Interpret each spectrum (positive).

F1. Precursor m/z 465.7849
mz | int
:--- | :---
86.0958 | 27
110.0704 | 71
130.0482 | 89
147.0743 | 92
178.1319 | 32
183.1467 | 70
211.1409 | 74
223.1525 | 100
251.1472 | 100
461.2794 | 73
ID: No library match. Formula: undetermined. By mass alone: 86.0958 C5H12N+. Commonly read as 86.0958 (leucine or isoleucine immonium), though other structures fit. RT 4.4 min.

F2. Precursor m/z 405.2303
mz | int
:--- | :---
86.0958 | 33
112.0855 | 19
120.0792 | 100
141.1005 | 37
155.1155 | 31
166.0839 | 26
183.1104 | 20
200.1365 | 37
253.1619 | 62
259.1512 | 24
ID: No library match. Formula: undetermined. By mass alone: 86.0958 C5H12N+. Commonly read as 86.0958 (leucine or isoleucine immonium), though other structures fit. RT 4.5 min.

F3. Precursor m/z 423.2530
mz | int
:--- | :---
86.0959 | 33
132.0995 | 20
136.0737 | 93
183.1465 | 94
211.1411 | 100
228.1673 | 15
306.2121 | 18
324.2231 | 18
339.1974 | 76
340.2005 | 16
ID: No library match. Formula: undetermined. By mass alone: 86.0959 C5H12N+. Commonly read as 86.0959 (leucine or isoleucine immonium), though other structures fit. RT 4.5 min.

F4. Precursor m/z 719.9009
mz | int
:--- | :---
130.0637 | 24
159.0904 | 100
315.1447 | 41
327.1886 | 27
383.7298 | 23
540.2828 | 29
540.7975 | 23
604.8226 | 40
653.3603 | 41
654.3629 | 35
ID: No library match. Formula: undetermined. RT 4.6 min.

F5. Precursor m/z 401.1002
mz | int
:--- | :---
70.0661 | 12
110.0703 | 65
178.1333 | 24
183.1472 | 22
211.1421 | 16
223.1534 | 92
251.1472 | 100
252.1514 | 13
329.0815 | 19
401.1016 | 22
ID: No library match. Formula: undetermined. By mass alone: 70.0661 C4H8N+. RT 4.6 min.

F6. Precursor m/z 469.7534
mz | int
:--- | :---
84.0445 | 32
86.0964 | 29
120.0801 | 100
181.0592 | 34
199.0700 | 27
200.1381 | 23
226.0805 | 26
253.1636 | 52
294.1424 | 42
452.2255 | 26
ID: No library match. Formula: undetermined. By mass alone: 120.0801 C8H10N+, 86.0964 C5H12N+, 84.0445 C4H6NO+. Commonly read as 120.0801 (phenylalanine immonium), 86.0964 (leucine or isoleucine immonium), 84.0445 (glutamate or glutamine fragment), though other structures fit. RT 4.6 min.

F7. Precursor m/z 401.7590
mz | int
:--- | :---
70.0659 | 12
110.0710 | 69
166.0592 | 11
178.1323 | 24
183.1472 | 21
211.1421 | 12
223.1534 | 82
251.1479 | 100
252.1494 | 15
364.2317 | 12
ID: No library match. Formula: undetermined. By mass alone: 110.0710 C5H8N3+, 70.0659 C4H8N+. Commonly read as 110.0710 (histidine immonium), though other structures fit. RT 4.6 min.

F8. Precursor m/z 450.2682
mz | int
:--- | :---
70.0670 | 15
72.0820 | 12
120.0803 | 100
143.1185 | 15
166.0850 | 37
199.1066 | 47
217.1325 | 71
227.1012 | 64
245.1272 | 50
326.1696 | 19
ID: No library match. Formula: undetermined. By mass alone: 143.1185 C7H15N2O+, 120.0803 C8H10N+. Commonly read as 120.0803 (phenylalanine immonium), though other structures fit. RT 4.6 min.

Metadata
Source given for the study: food metagenome
Instrument: maXis
Study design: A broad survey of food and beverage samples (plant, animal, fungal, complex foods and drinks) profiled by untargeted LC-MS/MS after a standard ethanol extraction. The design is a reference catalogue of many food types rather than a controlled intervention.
Setting: solid material, frozen
Material: Cheese_cow_semi_hard_or_soft
Extract: ethanol-water (19:1)
Method: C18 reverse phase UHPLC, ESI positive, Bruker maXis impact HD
Title: GFOP - Food - Beverage - Data set 1
